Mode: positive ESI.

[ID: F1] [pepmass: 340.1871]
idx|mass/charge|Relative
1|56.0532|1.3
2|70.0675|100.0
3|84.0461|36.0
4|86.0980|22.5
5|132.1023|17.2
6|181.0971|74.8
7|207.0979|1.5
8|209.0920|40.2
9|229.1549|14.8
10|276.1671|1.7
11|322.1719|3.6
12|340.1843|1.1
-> Composition C16H26N3O5+; not identified further. Much of the strong signal is not assigned to this ion. It comes off at 9.1 min.

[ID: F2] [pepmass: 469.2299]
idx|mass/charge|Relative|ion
1|70.0667|24.0|
2|84.0454|6.3|C4H6NO+
3|102.0564|1.7|
4|167.0828|3.8|
5|183.1494|3.6|
6|195.0733|3.6|
7|209.0892|1.6|
8|213.0857|2.3|
9|229.1548|100.0|C11H21N2O3+
10|241.0897|4.3|
11|292.1318|3.6|
12|302.9937|2.7|
13|318.1703|1.0|
14|338.1192|1.0|
15|338.1430|3.8|
16|469.2246|10.6|C21H33N4O8+ (precursor)
-> Ion C21H33N4O8+, likely [M+H]+ of C21H32N4O8; structure open. A better scan would help confirm this. It comes off at 9.1 min.
Candidates for C21H32N4O8 [M+H]+, with the chance of each: CCC(C)C(NC(=O)C1CCC(=O)N1)C(=O)N1CCCC1C(=O)NC(CCC(=O)O)C(=O)O (in silico): 12%; not listed: 88%

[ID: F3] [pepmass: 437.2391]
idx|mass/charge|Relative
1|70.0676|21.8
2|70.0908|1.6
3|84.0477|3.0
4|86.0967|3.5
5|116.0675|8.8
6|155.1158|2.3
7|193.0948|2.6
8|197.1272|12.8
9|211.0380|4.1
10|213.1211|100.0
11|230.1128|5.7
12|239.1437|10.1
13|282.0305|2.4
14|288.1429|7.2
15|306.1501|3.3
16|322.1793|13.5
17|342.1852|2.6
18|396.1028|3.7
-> Composition C21H33N4O6+; not identified further. Another ion of the same compound would help confirm this. It comes off at 9.1 min.

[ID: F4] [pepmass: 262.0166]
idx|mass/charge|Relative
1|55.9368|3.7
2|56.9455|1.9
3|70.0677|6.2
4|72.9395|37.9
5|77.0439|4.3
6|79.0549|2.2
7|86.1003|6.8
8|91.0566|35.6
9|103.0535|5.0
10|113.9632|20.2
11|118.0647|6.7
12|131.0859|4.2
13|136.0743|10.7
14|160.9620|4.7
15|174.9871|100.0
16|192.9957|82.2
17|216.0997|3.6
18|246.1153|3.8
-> Reads as metal adduct ion. It comes off at 9.1 min.

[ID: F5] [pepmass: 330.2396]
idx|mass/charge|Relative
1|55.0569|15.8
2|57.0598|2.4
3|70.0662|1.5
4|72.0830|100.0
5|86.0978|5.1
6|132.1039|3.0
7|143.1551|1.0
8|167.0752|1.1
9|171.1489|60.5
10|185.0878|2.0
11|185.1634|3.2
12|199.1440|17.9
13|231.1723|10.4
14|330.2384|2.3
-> Composition C16H32N3O4+; not identified further. A better scan would help confirm this. Much of the strong signal is not assigned to this ion. It comes off at 9.1 min.

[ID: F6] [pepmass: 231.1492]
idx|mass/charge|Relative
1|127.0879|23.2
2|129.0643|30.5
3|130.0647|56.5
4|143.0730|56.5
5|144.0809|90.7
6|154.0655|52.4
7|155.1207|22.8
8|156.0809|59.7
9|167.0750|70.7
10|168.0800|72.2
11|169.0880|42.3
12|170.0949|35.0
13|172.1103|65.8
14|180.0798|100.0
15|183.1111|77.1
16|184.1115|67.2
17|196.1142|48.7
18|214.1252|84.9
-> Ion C14H19N2O+, likely [M+H]+ of C14H18N2O; structure open. It comes off at 9.2 min.

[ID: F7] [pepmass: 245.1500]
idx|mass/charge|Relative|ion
1|70.0662|27.5|C4H8N+
2|77.0386|23.3|C6H5+
3|86.0587|66.7|
4|86.0957|100.0|C5H12N+
5|97.0772|18.8|C5H9N2+
6|103.0544|24.7|C8H7+
7|114.0537|13.6|
8|115.0517|18.2|
9|117.0553|34.4|C5H9O3+
10|120.0763|20.9|
11|128.1023|26.4|
12|132.0342|14.6|
13|132.0808|20.7|C9H10N+
14|132.0998|55.9|
15|140.0442|15.1|
16|142.0679|15.2|
17|144.0777|12.7|
18|160.0741|47.0|
-> Ion formula probably C11H21N2O4+. Likely class: Carboxylic acids and derivatives. It comes off at 9.2 min.
Candidates for C11H20N2O4 [M+H]+, with the chance of each: hydroxyprolyl-l-leucine, CC(C)CC(NC(=O)C1CC(O)CN1)C(=O)O: 18%; Hydroxyprolyl-Isoleucine, CCC(C)C(NC(=O)C1CC(O)CN1)C(=O)O: 7%; not listed: 75%

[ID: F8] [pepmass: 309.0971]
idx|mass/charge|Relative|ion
1|63.0265|4.6|
2|69.0377|8.1|
3|89.0389|19.8|C7H5+
4|91.0551|3.4|
5|97.0300|3.1|
6|105.0334|3.2|
7|117.0336|22.3|C8H5O+
8|120.0827|6.8|
9|128.0573|6.2|
10|145.0284|63.5|C9H5O2+
11|146.0323|3.8|
12|149.0609|26.1|C9H9O2+
13|159.0086|5.9|
14|177.0542|100.0|C10H9O3+
15|179.0408|9.4|
16|192.0999|4.3|
17|196.0625|7.6|
18|273.1821|3.9|
-> Ion C15H17O7+, likely [M+H]+ of C15H16O7; structure open. It comes off at 9.2 min.

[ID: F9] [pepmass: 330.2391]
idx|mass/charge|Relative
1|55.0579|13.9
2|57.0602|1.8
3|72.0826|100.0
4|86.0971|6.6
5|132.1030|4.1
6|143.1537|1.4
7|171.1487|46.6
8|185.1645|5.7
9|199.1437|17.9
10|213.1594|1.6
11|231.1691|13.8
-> Composition C16H32N3O4+; not identified further. Much of the strong signal is not assigned to this ion. It comes off at 9.2 min.

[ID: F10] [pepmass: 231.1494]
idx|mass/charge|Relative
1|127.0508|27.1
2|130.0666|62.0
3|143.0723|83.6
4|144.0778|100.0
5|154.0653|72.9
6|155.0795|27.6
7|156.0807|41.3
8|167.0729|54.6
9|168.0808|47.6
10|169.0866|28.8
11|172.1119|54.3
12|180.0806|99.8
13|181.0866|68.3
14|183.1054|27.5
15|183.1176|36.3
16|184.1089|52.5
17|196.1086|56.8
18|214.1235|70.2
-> Ion formula probably C14H19N2O+. It comes off at 9.2 min.

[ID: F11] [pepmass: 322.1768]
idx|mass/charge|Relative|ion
1|72.0843|8.2|
2|77.0411|6.2|
3|91.0549|4.3|C7H7+
4|93.0711|4.4|C7H9+
5|103.0546|13.1|C8H7+
6|118.0886|4.9|
7|120.0816|100.0|C8H10N+
8|129.1049|5.5|
9|132.0844|2.7|
10|160.9899|3.0|
11|166.0851|5.9|C9H12NO2+
12|175.1090|5.1|C7H15N2O3+
13|177.0559|2.6|
14|177.1025|8.7|C10H13N2O+
15|179.0910|3.4|
16|205.0973|6.6|C11H13N2O2+
17|235.0333|3.4|
18|322.1754|2.8|C16H24N3O4+ (precursor)
-> Tentatively Phe-Gly-Val, CC(C)C(NC(=O)CNC(=O)C(N)Cc1ccccc1)C(=O)O or a related isomer (C16H23N3O4, [M+H]+). It comes off at 9.2 min.
Candidates for C16H23N3O4 [M+H]+, with the chance of each: Phe-Gly-Val, CC(C)C(NC(=O)CNC(=O)C(N)Cc1ccccc1)C(=O)O: 56%; not listed: 44%

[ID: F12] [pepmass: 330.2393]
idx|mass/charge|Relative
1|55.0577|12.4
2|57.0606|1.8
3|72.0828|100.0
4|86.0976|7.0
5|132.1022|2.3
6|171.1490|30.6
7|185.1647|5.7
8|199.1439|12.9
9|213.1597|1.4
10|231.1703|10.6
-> Composition C16H32N3O4+; not identified further. Much of the strong signal is not assigned to this ion. It comes off at 9.2 min.

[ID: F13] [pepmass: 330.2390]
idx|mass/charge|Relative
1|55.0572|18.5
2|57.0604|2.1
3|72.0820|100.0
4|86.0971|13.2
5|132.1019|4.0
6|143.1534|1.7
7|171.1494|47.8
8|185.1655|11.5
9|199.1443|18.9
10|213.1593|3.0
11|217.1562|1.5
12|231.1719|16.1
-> Composition C16H32N3O4+; not identified further. It comes off at 9.2 min.

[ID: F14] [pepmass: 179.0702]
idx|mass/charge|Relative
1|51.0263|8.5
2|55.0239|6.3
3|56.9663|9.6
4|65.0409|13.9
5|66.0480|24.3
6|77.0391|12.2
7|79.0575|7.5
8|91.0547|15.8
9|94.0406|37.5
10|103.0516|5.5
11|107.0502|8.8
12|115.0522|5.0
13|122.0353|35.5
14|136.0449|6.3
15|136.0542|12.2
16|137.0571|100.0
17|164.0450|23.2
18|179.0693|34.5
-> Ion formula probably C10H11O3+. This spectrum alone may not be enough to confirm it. Much of the strong signal is not assigned to this ion. It comes off at 9.2 min.

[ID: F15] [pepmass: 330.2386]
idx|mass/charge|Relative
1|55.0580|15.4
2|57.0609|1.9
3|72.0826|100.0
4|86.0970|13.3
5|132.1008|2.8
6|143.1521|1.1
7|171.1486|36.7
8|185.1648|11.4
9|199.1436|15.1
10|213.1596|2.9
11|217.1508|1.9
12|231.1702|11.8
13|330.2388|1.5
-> Composition C16H32N3O4+; not identified further. Much of the strong signal is not assigned to this ion. It comes off at 9.2 min.

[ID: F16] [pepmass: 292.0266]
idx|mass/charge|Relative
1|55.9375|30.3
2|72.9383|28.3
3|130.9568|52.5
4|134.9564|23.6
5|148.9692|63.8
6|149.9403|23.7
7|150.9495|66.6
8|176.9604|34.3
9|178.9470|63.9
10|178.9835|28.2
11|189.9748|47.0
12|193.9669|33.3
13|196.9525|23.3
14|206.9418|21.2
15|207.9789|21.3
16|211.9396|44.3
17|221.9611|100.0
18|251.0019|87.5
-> Reads as inorganic or metal-containing ion. It comes off at 9.2 min.

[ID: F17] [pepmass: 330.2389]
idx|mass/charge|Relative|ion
1|55.0571|13.8|
2|57.0593|1.8|
3|72.0827|100.0|
4|86.0974|20.5|C5H12N+
5|132.1028|2.8|
6|143.1558|1.3|
7|171.1490|47.2|C9H19N2O+
8|185.1651|20.6|C10H21N2O+
9|199.1456|18.5|C10H19N2O2+
10|213.1606|6.6|C11H21N2O2+
11|217.1561|3.8|
12|231.1714|12.8|C11H23N2O3+
13|330.2374|1.2|C16H32N3O4+ (precursor)
-> Composition C16H32N3O4+; not identified further. It comes off at 9.2 min.

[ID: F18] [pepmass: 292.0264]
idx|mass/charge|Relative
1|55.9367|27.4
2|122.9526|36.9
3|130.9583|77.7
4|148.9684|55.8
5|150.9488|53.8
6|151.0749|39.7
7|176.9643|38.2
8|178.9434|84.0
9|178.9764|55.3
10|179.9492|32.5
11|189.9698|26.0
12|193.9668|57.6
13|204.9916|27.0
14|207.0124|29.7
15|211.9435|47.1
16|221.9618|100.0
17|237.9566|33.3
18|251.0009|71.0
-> Reads as inorganic or metal-containing ion. A better scan would help confirm this. It comes off at 9.3 min.

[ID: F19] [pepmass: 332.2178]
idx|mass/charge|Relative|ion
1|60.0475|12.6|
2|69.0720|7.8|
3|70.0317|1.2|
4|86.0981|56.4|
5|87.0566|6.3|
6|100.1137|1.0|
7|105.0680|2.1|
8|110.0986|1.4|
9|128.1078|19.4|C7H14NO+
10|132.1017|3.8|
11|173.1282|100.0|C8H17N2O2+
12|201.1250|11.8|C9H17N2O3+
13|245.1866|2.6|
-> Tentatively Ser-Ile-Leu, CCC(C)C(NC(=O)C(N)CO)C(=O)NC(CC(C)C)C(=O)O or a related isomer (C15H29N3O5, [M+H]+). It comes off at 9.3 min.
Candidates for C15H29N3O5 [M+H]+, with the chance of each: Ser-Ile-Ile, CCC(C)C(NC(=O)C(NC(=O)C(N)CO)C(C)CC)C(=O)O: 16%; Ser-Ile-Leu, CCC(C)C(NC(=O)C(N)CO)C(=O)NC(CC(C)C)C(=O)O: 10%; Ser-Leu-Leu, CC(C)CC(NC(=O)C(CC(C)C)NC(=O)C(N)CO)C(=O)O: 4%; Ser-Leu-Ile, CCC(C)C(NC(=O)C(CC(C)C)NC(=O)C(N)CO)C(=O)O: 4%; not listed: 66%

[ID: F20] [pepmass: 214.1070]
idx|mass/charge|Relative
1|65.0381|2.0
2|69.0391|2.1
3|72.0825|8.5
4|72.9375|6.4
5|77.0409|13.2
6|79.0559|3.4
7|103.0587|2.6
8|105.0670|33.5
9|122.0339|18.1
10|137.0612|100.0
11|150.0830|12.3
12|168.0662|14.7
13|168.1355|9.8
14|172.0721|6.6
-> Ion formula probably C10H16NO4+. Another ion of the same compound would help confirm this. It comes off at 9.3 min.

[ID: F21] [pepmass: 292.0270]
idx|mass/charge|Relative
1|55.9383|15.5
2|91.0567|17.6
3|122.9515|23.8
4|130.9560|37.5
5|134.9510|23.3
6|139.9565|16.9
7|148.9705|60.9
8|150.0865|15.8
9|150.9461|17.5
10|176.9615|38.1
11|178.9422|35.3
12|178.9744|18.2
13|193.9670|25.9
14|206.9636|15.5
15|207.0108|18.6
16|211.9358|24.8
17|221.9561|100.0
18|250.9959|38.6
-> Reads as inorganic or metal-containing ion. A better scan would help confirm this. It comes off at 9.3 min.

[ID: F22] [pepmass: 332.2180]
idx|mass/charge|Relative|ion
1|60.0476|15.0|
2|69.0716|7.8|
3|86.0976|57.2|C5H12N+
4|87.0563|7.5|C3H7N2O+
5|105.0658|3.0|
6|110.0963|1.6|
7|112.1113|1.1|
8|128.1075|21.5|C7H14NO+
9|132.1013|4.1|C6H14NO2+
10|173.1272|100.0|C8H17N2O2+
11|201.1214|13.7|
12|245.1822|3.7|
-> Tentatively Ser-Ile-Leu, CCC(C)C(NC(=O)C(N)CO)C(=O)NC(CC(C)C)C(=O)O or a related isomer (C15H29N3O5, [M+H]+). Likely class: Carboxylic acids and derivatives. It comes off at 9.3 min.
Candidates for C15H29N3O5 [M+H]+, with the chance of each: Ser-Ile-Ile, CCC(C)C(NC(=O)C(NC(=O)C(N)CO)C(C)CC)C(=O)O: 16%; Ser-Ile-Leu, CCC(C)C(NC(=O)C(N)CO)C(=O)NC(CC(C)C)C(=O)O: 10%; Ser-Leu-Leu, CC(C)CC(NC(=O)C(CC(C)C)NC(=O)C(N)CO)C(=O)O: 4%; Ser-Leu-Ile, CCC(C)C(NC(=O)C(CC(C)C)NC(=O)C(N)CO)C(=O)O: 4%; not listed: 66%

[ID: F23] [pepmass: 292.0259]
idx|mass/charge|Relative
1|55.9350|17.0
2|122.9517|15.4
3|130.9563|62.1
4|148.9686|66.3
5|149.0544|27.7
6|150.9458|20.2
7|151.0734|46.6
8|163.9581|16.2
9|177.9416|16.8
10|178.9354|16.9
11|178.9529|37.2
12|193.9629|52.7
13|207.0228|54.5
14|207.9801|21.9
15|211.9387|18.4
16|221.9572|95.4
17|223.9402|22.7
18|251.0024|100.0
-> Reads as inorganic or metal-containing ion. A better scan would help confirm this. It comes off at 9.3 min.

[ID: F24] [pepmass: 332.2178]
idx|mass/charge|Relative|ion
1|60.0475|11.7|
2|69.0722|6.8|
3|86.0981|55.9|
4|87.0573|7.2|
5|100.1148|1.3|
6|105.0668|2.5|
7|110.0970|1.5|
8|128.1081|20.0|C7H14NO+
9|132.1020|2.9|
10|173.1285|100.0|C8H17N2O2+
11|201.1233|12.9|C9H17N2O3+
12|245.1838|1.3|
13|332.2179|1.2|C15H30N3O5+ (precursor)
-> Tentatively Ser-Ile-Leu, CCC(C)C(NC(=O)C(N)CO)C(=O)NC(CC(C)C)C(=O)O or a related isomer (C15H29N3O5, [M+H]+). It comes off at 9.3 min.
Candidates for C15H29N3O5 [M+H]+, with the chance of each: Ser-Ile-Ile, CCC(C)C(NC(=O)C(NC(=O)C(N)CO)C(C)CC)C(=O)O: 16%; Ser-Ile-Leu, CCC(C)C(NC(=O)C(N)CO)C(=O)NC(CC(C)C)C(=O)O: 10%; Ser-Leu-Leu, CC(C)CC(NC(=O)C(CC(C)C)NC(=O)C(N)CO)C(=O)O: 4%; Ser-Leu-Ile, CCC(C)C(NC(=O)C(CC(C)C)NC(=O)C(N)CO)C(=O)O: 4%; not listed: 66%

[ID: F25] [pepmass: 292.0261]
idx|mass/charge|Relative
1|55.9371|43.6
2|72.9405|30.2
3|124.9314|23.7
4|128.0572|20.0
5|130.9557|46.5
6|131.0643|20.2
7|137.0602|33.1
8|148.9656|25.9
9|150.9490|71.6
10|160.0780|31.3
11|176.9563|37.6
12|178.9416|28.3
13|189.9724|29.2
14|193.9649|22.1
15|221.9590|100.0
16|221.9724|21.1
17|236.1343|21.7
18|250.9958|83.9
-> Reads as inorganic or metal-containing ion. A better scan would help confirm this. It comes off at 9.3 min.

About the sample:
Source given for the study: vinegar
Instrument: Agilent 5977B,  TripleTOF5600
Sample: material: commercial vinegar
Data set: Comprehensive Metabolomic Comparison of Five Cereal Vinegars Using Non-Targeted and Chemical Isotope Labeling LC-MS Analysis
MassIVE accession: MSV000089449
